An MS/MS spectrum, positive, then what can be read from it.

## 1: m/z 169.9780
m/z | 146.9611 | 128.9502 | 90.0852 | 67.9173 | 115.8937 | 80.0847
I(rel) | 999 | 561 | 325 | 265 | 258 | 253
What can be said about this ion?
Likely inorganic or metal-containing ion. This scan alone may not settle the call. Confidence 0.75. tR 592 s.

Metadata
Mass spectrometer: LTQ Orbitrap Elite
This injection: run type: blank
Study: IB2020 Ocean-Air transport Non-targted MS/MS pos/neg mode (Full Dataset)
